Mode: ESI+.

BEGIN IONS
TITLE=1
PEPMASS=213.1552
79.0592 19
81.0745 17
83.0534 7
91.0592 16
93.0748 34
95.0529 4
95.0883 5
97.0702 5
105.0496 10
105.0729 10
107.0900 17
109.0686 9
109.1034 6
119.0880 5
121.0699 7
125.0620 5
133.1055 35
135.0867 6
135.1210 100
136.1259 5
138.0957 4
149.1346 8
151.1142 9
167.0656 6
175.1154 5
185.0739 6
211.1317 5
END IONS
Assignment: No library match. Formula: undetermined. RT 203 s.

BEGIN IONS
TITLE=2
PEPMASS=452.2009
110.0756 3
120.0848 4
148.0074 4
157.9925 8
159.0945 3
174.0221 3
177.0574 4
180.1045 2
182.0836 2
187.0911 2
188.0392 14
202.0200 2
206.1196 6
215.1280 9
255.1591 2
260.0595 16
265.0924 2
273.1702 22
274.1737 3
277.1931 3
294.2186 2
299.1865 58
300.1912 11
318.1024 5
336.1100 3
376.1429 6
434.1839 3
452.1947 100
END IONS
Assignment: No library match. Candidate ion formulas, none certain: C25H30N3O3S+ (89% of fragment height). RT 211 s.

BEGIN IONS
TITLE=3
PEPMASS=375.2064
81.0737 1
84.0872 1
95.0899 2
107.0917 2
109.1061 2
110.0754 1
119.0904 1
120.0862 2
121.0718 1
131.0906 1
145.1055 1
147.0847 1
147.1195 1
158.0980 1
170.0634 2
173.1370 1
189.0965 1
199.1119 1
214.1087 1
245.1406 3
273.1889 2
303.1808 100 C16H23N4O2+ (C3H4O2 lost)
304.1845 12
305.1855 2
375.2021 80 C19H27N4O4+ (precursor)
END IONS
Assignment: Best ion formula, uncertain: C19H27N4O4+. A better scan would help confirm this. Estimated probability 0.69. RT 234 s.
Chance of each structure for C19H26N4O4 [M+H]+: CCC(C)C(NC(=O)C(Cc1c[nH]c2ccccc12)NC(=O)CN)C(=O)O (0.09); CC(C)CC(NC(=O)C(Cc1c[nH]c2ccccc12)NC(=O)CN)C(=O)O (0.09); not listed (0.82)

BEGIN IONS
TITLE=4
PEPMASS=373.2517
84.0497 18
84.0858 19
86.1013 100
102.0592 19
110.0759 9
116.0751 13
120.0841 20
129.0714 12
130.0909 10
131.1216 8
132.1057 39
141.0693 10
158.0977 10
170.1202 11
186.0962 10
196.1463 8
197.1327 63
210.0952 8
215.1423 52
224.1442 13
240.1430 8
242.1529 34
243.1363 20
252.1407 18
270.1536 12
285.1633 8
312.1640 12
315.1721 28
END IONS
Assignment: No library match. Formula: undetermined. By mass alone: 158.0977 C11H12N+, 129.0714 C10H9+. RT 203 s.

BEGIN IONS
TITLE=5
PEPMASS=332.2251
70.0702 3
84.0861 8
86.1014 45
87.0610 4
87.1049 2
110.0755 6
112.0893 3
119.0899 2
120.0858 5
126.0938 2
128.1113 11
130.0688 2
132.0849 3
132.1059 8
144.0849 2
147.1192 2
149.0643 2
156.0665 2
158.0864 2
159.0938 2
160.1064 2
172.1003 2
173.1326 100 C13H17+
174.1364 7
201.1270 4
245.1690 2
245.1888 3
288.2129 2
END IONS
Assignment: Best ion formula, uncertain: C20H30NO3+. The call may need more than this one scan. Estimated probability 0.59. RT 204 s.

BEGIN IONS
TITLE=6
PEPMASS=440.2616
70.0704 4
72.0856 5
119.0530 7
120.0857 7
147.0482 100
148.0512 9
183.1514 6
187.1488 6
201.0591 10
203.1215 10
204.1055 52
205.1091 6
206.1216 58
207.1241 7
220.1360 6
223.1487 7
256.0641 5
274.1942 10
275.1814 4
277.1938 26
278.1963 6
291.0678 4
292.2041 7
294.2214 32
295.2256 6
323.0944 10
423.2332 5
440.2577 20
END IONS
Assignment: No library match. Candidate ion formulas, none certain: C22H38N3O4S+ (96% of fragment height). RT 214 s.

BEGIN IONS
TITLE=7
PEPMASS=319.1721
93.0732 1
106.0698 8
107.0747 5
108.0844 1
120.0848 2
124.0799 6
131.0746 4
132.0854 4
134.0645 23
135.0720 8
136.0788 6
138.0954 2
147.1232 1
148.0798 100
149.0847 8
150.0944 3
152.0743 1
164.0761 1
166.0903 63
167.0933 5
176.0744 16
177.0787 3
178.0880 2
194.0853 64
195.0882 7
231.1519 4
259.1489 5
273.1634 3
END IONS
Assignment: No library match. Candidate ion formulas, none certain: C14H27N2O4S+ (87% of fragment height). RT 245 s.

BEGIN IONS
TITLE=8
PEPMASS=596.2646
126.0262 17
159.1208 4
185.1362 3
199.1517 5 C12H23S+
208.0676 13
209.1362 6 C13H21S+
211.1514 2
213.1677 6 C13H25S+
227.1466 12
227.1830 5 C14H27S+
228.1499 3
229.1619 2
241.1981 4
248.0982 2
295.2090 2
295.2449 2
309.2605 2
319.2450 16
320.2482 4
337.2557 49
338.2593 13
352.1609 3
354.1754 2
462.2696 100
463.2730 31
464.2712 8
480.2804 8
481.2850 3
END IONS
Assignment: Tentatively 3-Sulfocholyltaurine, CC(CCC(=O)NCCS(=O)(=O)O)C1CCC2C3C(O)CC4CC(OS(=O)(=O)O)CCC4(C)C3CC(O)C12C or a related isomer (C26H45NO10S2, [M+H]+). Class: Steroids and steroid derivatives. Estimated probability 0.53. RT 244 s.
Chance of each structure for C26H45NO10S2 [M+H]+: 3-Sulfocholyltaurine, CC(CCC(=O)NCCS(=O)(=O)O)C1CCC2C3C(O)CC4CC(OS(=O)(=O)O)CCC4(C)C3CC(O)C12C (0.40); CC(CCC(=O)NCCS(=O)(=O)O)C1CCC2C3C(OS(=O)(=O)O)CC4CC(O)CCC4(C)C3CC(O)C12C (0.13); CC(CCC(=O)NCCS(=O)(=O)O)C1CCC2C3C(OS(=O)(=O)O)C(O)C4CC(O)CCC4(C)C3CCC12C (0.06); not listed (0.41)

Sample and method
Sample origin: Mus musculus
MS platform: impact
Time: day 21 post-infection
Health: healthy
Infection phase: post
Extract: 50% methanol
Treatment: uninfected control
Material: feces
Latitude and longitude as deposited: 32.84 N, 117.26 W
Method: LC-MS C18 positive ESI, maXis Impact
